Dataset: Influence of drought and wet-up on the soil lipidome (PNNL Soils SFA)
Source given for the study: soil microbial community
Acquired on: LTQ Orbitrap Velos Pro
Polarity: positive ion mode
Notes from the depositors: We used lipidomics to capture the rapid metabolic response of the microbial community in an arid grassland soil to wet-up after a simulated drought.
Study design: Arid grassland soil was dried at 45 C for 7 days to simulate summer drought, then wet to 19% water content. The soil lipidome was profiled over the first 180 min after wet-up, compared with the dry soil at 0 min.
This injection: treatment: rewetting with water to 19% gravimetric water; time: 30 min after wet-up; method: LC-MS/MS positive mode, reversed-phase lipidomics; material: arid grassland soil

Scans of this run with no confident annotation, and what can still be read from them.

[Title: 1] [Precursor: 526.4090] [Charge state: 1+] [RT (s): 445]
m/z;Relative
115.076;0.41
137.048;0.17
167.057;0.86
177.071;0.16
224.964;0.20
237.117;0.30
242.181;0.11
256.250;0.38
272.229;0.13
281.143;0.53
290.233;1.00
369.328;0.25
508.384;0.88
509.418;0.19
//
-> Best ion formula, uncertain: C30H56NO6+.

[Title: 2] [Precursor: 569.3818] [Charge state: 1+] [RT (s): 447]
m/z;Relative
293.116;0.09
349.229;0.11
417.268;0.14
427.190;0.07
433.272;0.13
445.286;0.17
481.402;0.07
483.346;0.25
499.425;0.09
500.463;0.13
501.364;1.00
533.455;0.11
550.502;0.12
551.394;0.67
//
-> Ion formula C35H53O6+; adduct and structure open. A better scan would help confirm this. Much of the strong signal is not assigned to this ion.

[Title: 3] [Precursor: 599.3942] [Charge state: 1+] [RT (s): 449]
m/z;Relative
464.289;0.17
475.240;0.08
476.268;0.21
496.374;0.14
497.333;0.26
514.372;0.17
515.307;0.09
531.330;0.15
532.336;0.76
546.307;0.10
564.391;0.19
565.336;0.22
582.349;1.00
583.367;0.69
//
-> Best ion formula, uncertain: C36H55O7+. A better scan would help confirm this. Much of the strong signal is not assigned to this ion.

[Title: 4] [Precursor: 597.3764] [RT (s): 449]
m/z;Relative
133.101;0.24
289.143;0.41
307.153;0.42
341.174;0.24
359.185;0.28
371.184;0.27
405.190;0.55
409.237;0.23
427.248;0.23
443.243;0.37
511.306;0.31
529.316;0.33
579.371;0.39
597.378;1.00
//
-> Ion C36H53O7+, likely [M+H]+ of C36H52O7; structure open. Likely class: Prenol lipids. Estimated probability 0.73.
Peaks: 133.101 C10H13+; 289.143 C17H21O4+; 307.153 C17H23O5+; 341.174 C21H25O4+; 359.185 C21H27O5+; 371.184 C22H27O5+; 405.190 C22H29O7+; 409.237 C26H33O4+; 427.248 C26H35O5+; 443.243 C26H35O6+; 511.306 C31H43O6+ (loss of C5H10O); 529.316 C31H45O7+ (loss of C5H8); 597.378 C36H53O7+ (precursor)

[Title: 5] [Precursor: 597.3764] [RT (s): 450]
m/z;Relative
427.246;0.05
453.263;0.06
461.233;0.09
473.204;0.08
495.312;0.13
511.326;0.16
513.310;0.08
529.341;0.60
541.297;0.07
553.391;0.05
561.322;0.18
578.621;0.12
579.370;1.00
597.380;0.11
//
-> Ion formula C36H53O7+; adduct and structure open. A better scan would help confirm this.

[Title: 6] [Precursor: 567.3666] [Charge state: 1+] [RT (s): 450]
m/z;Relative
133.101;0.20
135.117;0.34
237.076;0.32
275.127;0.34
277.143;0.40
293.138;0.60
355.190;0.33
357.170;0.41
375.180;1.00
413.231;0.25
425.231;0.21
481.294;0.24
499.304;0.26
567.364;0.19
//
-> Ion C35H51O6+, likely [M+H]+ of C35H50O6; structure open. Estimated probability 0.84.
Peaks: 133.101 C10H13+; 135.117 C10H15+; 237.076 C12H13O5+; 275.127 C16H19O4+; 277.143 C16H21O4+; 293.138 C16H21O5+; 355.190 C22H27O4+; 357.170 C21H25O5+; 375.180 C21H27O6+; 413.231 C25H33O5+; 425.231 C26H33O5+; 481.294 C30H41O5+ (loss of C5H10O); 499.304 C30H43O6+ (loss of C5H8); 567.364 C35H51O6+ (precursor)

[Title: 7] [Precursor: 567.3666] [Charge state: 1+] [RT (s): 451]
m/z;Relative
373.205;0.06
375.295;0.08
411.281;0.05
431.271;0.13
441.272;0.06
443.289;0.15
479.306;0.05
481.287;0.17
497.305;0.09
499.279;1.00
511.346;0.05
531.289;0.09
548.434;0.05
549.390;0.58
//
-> Ion formula C35H51O6+; adduct and structure open. A better scan would help confirm this. Much of the strong signal is not assigned to this ion.

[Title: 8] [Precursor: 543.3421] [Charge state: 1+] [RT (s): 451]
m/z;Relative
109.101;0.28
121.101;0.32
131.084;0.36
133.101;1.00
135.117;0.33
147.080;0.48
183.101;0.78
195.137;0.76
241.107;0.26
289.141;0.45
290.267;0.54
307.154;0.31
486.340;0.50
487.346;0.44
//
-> Best ion formula, uncertain: C31H47N2O6+. A better scan would help confirm this. Estimated probability 0.80.
Peaks: 109.101 C8H13+; 121.101 C9H13+; 131.084 C10H11+; 133.101 C10H13+; 135.117 C10H15+; 147.080 C10H11O+; 183.101 C10H15O3+; 195.137 C12H19O2+; 241.107 C12H17O5+; 307.154 C17H23O5+

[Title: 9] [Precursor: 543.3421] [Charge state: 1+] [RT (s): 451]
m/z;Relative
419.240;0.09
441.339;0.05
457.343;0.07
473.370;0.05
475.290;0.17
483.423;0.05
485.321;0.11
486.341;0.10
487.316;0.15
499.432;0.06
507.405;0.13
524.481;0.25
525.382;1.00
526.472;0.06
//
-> Best ion formula, uncertain: C31H47N2O6+. A better scan would help confirm this. Much of the strong signal is not assigned to this ion.

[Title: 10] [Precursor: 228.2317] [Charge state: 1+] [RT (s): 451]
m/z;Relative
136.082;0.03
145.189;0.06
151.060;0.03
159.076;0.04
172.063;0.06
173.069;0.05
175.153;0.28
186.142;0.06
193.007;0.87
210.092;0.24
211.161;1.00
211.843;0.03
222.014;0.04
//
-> Best ion formula, uncertain: C14H30NO+. A better scan would help confirm this. Much of the strong signal is not assigned to this ion.

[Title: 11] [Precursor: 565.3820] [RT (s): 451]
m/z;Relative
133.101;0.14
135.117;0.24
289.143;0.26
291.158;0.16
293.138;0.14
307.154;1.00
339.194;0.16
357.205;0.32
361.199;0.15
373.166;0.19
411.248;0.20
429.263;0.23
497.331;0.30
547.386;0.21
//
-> Low-mass fragments fit 135.117 C10H15+, 133.101 C10H13+.

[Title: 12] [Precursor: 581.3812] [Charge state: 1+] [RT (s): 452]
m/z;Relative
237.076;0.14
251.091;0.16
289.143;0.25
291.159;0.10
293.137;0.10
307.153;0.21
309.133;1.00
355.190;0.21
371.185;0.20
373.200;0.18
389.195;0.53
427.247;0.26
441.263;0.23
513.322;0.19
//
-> Best ion formula, uncertain: C36H53O6+. Estimated probability 0.58.
Peaks: 237.076 C12H13O5+; 251.091 C13H15O5+; 289.143 C17H21O4+; 291.159 C17H23O4+; 293.137 C16H21O5+; 307.153 C17H23O5+; 309.133 C16H21O6+; 355.190 C22H27O4+; 371.185 C22H27O5+; 373.200 C22H29O5+; 389.195 C22H29O6+; 427.247 C26H35O5+; 441.263 C27H37O5+; 513.322 C31H45O6+ (loss of C5H8)

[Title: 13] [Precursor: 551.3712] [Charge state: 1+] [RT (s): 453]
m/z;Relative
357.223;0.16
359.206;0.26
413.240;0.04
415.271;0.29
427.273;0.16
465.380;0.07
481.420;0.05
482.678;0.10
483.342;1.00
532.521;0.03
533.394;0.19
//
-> Best ion formula, uncertain: C35H51O5+. A better scan would help confirm this. Much of the strong signal is not assigned to this ion.

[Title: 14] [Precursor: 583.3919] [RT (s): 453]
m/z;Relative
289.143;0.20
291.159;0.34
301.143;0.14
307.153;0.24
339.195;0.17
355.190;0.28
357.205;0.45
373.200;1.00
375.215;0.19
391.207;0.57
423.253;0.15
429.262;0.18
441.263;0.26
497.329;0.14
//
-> Not annotated.

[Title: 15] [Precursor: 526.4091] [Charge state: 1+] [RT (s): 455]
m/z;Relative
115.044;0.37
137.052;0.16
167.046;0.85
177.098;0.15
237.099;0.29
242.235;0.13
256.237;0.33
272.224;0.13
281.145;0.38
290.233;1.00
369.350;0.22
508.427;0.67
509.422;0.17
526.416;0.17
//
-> Best ion formula, uncertain: C30H56NO6+. A better scan would help confirm this. Much of the strong signal is not assigned to this ion.
